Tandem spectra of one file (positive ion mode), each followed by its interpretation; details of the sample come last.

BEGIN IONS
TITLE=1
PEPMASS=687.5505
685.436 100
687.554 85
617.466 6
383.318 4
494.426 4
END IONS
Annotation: The ion is C41H76NaO6+. A better scan would help confirm this. Retention 12.2 min.

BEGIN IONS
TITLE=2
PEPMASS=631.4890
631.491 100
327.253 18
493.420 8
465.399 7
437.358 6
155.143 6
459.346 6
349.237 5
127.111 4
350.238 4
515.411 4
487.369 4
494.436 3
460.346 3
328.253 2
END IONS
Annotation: Tentative composition C37H68NaO6+. Retention 12.4 min.
Peak assignments: 127.111 C8H15O+; 155.143 C10H19O+; 327.253 C19H35O4+; 349.237 C21H33O4+; 459.346 C27H48NaO4+; 465.399 C31H54NaO+; 487.369 C29H52NaO4+; 631.491 precursor

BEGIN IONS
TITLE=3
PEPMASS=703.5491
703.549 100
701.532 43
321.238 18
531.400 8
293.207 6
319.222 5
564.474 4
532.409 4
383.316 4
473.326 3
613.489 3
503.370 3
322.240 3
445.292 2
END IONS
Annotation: Tentative composition C41H76NaO7+. Retention 12.0 min.

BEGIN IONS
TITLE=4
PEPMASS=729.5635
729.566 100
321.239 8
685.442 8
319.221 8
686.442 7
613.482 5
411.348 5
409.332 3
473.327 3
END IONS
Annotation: Tentative composition C43H78NaO7+. Retention 12.4 min.
Peak assignments: 409.332 C25H45O4+; 411.348 C25H47O4+; 613.482 C37H66NaO5+; 729.566 precursor

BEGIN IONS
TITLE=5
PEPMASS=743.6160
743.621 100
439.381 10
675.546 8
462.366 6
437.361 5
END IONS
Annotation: Tentative composition C47H83O6+. Estimated probability 0.74. Retention 13.0 min.
Peak assignments: 437.361 C27H49O4+; 675.546 C42H75O6+ loss of C5H8; 743.621 precursor

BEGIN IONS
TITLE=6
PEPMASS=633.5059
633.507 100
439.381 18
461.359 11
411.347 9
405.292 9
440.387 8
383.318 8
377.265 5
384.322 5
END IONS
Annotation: The ion is C37H70NaO6+. Likely class: Glycerolipids. Estimated probability 1.00. Retention 13.0 min.
Peak assignments: 377.265 C21H38NaO4+; 405.292 C23H42NaO4+; 411.347 C25H47O4+; 461.359 C27H50NaO4+; 633.507 precursor

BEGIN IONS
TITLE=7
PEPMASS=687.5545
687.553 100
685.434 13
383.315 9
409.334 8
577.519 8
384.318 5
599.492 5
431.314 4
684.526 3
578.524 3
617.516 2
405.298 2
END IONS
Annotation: The ion is C41H76NaO6+. Likely class: Glycerolipids. Estimated probability 1.00. Retention 12.6 min.
Peak assignments: 383.315 C23H43O4+; 431.314 C25H44NaO4+; 687.553 precursor

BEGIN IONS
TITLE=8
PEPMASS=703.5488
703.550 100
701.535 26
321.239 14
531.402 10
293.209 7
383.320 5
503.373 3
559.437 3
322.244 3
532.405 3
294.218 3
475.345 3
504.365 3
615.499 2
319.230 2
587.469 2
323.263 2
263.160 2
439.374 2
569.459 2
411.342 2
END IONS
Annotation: Tentative composition C41H76NaO7+. Retention 12.0 min.

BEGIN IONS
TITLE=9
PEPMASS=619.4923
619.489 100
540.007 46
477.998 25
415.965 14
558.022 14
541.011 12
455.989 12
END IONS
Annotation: The ion is C36H68NaO6+. A better scan would help confirm this. Much of the strong signal is not assigned to this ion. Retention 12.7 min.

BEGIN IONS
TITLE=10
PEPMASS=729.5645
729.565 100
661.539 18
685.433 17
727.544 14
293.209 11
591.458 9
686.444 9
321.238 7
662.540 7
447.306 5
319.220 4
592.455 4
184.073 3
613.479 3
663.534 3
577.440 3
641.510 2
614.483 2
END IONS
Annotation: Tentative composition C43H78NaO7+. Retention 12.1 min.
Peak assignments: 319.220 C18H32NaO3+; 613.479 C37H66NaO5+; 729.565 precursor

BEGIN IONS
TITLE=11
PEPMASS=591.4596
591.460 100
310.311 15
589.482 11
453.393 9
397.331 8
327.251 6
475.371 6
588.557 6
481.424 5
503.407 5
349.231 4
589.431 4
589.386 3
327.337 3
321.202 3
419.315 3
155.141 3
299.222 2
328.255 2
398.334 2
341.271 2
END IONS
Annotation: The ion is C34H64NaO6+. Estimated probability 0.91. Retention 12.0 min.
Peak assignments: 155.141 C10H19O+; 299.222 C17H31O4+; 349.231 C19H34NaO4+; 397.331 C24H45O4+; 475.371 C28H52NaO4+; 591.460 precursor

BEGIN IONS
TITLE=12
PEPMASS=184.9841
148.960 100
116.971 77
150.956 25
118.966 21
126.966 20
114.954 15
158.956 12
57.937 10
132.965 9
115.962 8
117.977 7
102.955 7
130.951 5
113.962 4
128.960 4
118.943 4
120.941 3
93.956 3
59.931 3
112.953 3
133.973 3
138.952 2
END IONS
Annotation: Likely inorganic or metal-containing ion. Estimated probability 0.80. Retention 13.2 min.

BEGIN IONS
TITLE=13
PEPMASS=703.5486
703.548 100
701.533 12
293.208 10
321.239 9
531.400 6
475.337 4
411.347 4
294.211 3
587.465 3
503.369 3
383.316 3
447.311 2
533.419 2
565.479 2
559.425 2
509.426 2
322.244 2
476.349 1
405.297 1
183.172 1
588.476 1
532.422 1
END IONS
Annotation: Tentative composition C41H76NaO7+. Estimated probability 0.68. Retention 12.1 min.
Chance of each structure for C41H76O7 [M+Na]+: CCCCCCC(O)CC=CCCCCCCCC(=O)OCCOC(C)COC(=O)CCCCCCCC=CCC(O)CCCCCC (0.13); CCCCCCC(O)CC=CCCCCCCCC(=O)OCC(C)(CO)COC(=O)CCCCCCCC=CCC(O)CCCCCC (in silico) (0.07); something else (0.80)
Peak assignments: 183.172 C12H23O+; 383.316 C23H43O4+; 411.347 C25H47O4+; 475.337 C27H48NaO5+; 503.369 C29H52NaO5+; 509.426 C33H58NaO2+; 531.400 C31H56NaO5+; 559.425 C33H60NaO5+; 587.465 C35H64NaO5+; 703.548 precursor

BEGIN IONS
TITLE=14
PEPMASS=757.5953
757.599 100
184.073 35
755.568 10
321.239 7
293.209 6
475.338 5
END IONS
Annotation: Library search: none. Ranked ion formulas (unconfirmed): C47H81O7+ 0.21. Retention 12.9 min.

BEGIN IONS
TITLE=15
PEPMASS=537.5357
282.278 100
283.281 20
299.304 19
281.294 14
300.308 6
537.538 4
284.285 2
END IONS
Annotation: Tentatively N-[2-(hexadecanoylamino)ethyl]hexadecanamide, CCCCCCCCCCCCCCCC(=O)NCCNC(=O)CCCCCCCCCCCCCCC or a related isomer (C34H68N2O2, [M+H]+). Likely class: Fatty Acyls. Estimated probability 0.68. Retention 12.0 min.
Chance of each structure for C34H68N2O2 [M+H]+: N-[2-(hexadecanoylamino)ethyl]hexadecanamide, CCCCCCCCCCCCCCCC(=O)NCCNC(=O)CCCCCCCCCCCCCCC (0.68); something else (0.32)
Peak assignments: 281.294 C18H37N2+; 282.278 C18H36NO+; 299.304 C18H39N2O+; 537.538 precursor

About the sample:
Source given for the study: food metagenome
Mass spectrometer: maXis
Run details: method: C18 reverse phase UHPLC, maXis Impact HD, ESI positive, LC-MS/MS; material: Pecorino Crusca Antico 2 years; extract: ethanol-water (19:1)
Project: GFOP - Food - Italy - Italy plate1
